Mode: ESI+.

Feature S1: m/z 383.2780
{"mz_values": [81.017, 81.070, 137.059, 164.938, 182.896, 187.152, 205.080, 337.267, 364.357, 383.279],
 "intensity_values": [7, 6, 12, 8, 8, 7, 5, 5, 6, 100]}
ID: Best ion formula, uncertain: C22H39O5+. This scan alone may not settle the call. Retention 7.0 min.

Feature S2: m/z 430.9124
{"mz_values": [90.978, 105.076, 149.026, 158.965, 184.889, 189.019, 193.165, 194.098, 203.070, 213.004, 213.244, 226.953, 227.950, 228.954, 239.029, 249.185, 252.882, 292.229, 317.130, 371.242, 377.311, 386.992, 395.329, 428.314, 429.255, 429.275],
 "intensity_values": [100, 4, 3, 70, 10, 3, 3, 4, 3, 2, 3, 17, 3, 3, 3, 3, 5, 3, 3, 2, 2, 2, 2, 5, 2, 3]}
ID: Probably not a sample metabolite as such: salt cluster ion, C6H6O12Na7+. (p = 0.84). Retention 7.0 min.

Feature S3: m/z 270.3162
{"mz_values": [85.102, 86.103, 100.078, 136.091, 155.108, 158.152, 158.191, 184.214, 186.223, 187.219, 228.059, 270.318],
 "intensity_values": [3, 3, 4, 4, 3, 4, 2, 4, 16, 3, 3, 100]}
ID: Composition C18H40N+; not identified further. Retention 7.0 min.

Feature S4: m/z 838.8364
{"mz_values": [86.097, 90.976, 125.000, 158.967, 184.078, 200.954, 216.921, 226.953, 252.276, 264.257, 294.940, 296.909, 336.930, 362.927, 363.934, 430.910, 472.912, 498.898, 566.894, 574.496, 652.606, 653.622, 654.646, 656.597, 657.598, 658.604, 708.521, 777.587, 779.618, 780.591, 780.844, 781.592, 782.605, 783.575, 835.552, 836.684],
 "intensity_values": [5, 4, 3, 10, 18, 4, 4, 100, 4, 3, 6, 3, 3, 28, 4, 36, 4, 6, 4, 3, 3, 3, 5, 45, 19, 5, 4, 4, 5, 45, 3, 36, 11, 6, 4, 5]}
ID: Probably not a sample metabolite as such: salt cluster ion, C9H8O17F12P2Na7+. This scan alone may not settle the call. (p = 0.71). Retention 7.0 min.

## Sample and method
Organism: Prevotella timonensis
Instrument: maXis
Run details: strain: Prevotella timonensis CRIS 5C_B1; extract: methanol; medium: fecal culture medium with bile salts; method: polar C18 reverse phase, positive ESI, maXis Q-ToF; time: 72 h anaerobic incubation; material: bacterial culture
Study: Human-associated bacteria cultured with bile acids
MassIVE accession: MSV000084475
